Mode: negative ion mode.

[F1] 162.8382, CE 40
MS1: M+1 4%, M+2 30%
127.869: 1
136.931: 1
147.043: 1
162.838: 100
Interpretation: Likely inorganic or metal-containing ion. Eluted at 5.4 min.

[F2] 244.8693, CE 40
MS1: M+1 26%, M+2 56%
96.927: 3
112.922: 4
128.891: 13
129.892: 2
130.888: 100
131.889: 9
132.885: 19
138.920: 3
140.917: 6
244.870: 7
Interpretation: Likely inorganic or metal-containing ion. Eluted at 5.4 min.

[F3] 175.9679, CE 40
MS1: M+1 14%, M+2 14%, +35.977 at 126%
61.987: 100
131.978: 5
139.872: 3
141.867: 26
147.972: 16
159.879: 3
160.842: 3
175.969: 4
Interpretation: Likely inorganic or metal-containing ion. Eluted at 5.4 min.

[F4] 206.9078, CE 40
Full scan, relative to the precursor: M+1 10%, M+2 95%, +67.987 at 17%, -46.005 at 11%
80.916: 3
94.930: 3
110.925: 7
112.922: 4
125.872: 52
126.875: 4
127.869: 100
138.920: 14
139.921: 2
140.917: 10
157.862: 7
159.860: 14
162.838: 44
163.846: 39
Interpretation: Likely inorganic or metal-containing ion. Eluted at 5.4 min.

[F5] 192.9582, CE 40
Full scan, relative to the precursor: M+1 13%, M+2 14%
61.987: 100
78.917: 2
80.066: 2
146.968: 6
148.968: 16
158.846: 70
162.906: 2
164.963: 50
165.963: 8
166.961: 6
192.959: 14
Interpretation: Likely inorganic or metal-containing ion. Eluted at 5.4 min.

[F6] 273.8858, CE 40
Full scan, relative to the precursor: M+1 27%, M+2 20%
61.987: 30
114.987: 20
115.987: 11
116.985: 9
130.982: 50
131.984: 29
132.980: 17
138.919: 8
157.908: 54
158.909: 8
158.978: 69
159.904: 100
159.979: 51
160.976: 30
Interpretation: Likely inorganic or metal-containing ion. Eluted at 5.4 min.

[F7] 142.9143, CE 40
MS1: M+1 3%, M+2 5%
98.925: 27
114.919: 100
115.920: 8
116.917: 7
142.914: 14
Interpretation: Likely inorganic or metal-containing ion. Eluted at 5.5 min.

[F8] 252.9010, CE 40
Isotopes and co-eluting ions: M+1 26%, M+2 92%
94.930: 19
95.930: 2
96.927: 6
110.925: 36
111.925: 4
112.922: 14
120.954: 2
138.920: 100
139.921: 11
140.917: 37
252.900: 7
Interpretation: Likely inorganic or metal-containing ion. Eluted at 5.4 min.

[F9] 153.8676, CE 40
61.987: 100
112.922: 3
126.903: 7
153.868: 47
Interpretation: Likely inorganic or metal-containing ion. Eluted at 5.4 min.

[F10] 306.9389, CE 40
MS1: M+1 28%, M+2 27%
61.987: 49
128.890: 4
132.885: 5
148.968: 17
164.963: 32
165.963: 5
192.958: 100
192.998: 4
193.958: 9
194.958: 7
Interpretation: Likely inorganic or metal-containing ion. Eluted at 5.4 min.

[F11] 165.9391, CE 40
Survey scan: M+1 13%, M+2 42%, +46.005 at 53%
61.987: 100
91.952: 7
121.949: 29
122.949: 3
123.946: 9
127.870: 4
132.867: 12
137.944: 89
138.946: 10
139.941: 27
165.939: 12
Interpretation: Likely inorganic or metal-containing ion. Eluted at 5.5 min.

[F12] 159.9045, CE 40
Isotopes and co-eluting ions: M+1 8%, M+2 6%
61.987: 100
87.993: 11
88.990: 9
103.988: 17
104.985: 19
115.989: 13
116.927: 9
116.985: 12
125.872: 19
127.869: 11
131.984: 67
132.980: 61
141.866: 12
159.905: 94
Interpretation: Likely inorganic or metal-containing ion. Eluted at 5.4 min.

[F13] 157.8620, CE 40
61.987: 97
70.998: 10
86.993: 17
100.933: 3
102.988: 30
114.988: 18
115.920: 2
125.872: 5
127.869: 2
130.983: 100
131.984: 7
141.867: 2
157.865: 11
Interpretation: Likely inorganic or metal-containing ion. A better scan would help confirm this. The spectrum may be mixed. Eluted at 5.4 min.

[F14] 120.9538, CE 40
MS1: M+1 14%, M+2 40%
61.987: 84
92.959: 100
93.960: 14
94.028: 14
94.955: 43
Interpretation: Likely inorganic or metal-containing ion. Eluted at 5.5 min.

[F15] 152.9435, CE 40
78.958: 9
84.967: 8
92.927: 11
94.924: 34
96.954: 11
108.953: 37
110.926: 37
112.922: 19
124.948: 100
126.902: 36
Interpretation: Likely inorganic or metal-containing ion. Eluted at 5.4 min.

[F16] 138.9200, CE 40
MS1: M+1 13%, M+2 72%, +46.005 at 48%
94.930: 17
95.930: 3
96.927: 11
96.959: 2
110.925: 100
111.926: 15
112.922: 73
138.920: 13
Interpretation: Likely inorganic or metal-containing ion. Eluted at 5.5 min.

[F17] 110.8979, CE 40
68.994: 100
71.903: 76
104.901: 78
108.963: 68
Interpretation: Likely inorganic or metal-containing ion. The spectrum may be mixed. Eluted at 5.5 min.

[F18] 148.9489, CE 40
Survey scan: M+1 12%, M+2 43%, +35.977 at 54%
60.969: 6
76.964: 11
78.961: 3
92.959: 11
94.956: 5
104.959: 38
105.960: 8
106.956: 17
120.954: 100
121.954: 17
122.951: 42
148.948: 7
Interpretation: Likely inorganic or metal-containing ion. Eluted at 5.5 min.

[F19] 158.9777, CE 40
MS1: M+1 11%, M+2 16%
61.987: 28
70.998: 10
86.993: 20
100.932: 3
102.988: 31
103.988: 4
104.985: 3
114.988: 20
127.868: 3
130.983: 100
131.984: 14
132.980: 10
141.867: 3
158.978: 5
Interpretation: Losses from the precursor: CO to 130.983, CO2 to 114.988. No formula scored well. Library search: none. Eluted at 5.5 min.

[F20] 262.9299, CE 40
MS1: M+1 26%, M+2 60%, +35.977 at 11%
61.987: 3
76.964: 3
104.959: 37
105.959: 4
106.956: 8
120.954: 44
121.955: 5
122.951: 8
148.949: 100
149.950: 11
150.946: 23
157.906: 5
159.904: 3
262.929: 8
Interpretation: Likely inorganic or metal-containing ion. Eluted at 5.5 min.

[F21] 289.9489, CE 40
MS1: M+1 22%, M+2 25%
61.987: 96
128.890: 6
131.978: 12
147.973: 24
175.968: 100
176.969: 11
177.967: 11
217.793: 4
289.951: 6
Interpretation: Likely inorganic or metal-containing ion. Eluted at 5.4 min.

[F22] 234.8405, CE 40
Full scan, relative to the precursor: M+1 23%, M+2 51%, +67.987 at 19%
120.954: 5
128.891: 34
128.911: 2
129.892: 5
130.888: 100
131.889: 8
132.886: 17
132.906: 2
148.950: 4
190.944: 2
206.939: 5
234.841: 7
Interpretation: Likely inorganic or metal-containing ion. Eluted at 5.4 min.

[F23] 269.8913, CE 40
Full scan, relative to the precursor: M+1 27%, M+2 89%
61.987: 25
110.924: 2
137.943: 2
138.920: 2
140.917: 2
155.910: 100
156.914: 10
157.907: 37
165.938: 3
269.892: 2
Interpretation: Likely inorganic or metal-containing ion. Eluted at 5.5 min.

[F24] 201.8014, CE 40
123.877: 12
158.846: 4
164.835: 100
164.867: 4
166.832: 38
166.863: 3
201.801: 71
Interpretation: Likely inorganic or metal-containing ion. Eluted at 5.4 min.

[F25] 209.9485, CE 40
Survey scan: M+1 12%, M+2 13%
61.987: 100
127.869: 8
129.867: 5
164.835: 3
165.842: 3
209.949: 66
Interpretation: Likely inorganic or metal-containing ion. Eluted at 5.5 min.

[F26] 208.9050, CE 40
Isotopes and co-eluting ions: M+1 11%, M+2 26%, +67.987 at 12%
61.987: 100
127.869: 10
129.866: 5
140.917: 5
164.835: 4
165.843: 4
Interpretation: Likely inorganic or metal-containing ion. Eluted at 5.4 min.

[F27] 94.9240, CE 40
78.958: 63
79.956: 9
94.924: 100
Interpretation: Likely inorganic or metal-containing ion. A better scan would help confirm this. Eluted at 5.5 min.

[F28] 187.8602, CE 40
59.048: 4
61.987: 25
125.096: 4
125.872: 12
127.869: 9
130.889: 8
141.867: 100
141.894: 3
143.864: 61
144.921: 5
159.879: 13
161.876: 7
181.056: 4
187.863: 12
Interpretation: Likely inorganic or metal-containing ion. Eluted at 5.5 min.

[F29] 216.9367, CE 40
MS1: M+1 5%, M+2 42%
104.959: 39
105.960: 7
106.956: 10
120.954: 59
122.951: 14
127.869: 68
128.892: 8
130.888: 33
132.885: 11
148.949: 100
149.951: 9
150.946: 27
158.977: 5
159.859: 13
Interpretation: Likely inorganic or metal-containing ion. Eluted at 5.5 min.

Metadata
Species: Homo sapiens
Instrument: Thermo Q Exactive HF-X Orbitrap
Genotype: ESRP1 knockdown (shRNA)
Strain: SNU-668 Erastin-resistant
Material: gastric cancer cells
Method: negative ion mode
Run details: sample source: siESRP1_1; treatment: Knockout
Title: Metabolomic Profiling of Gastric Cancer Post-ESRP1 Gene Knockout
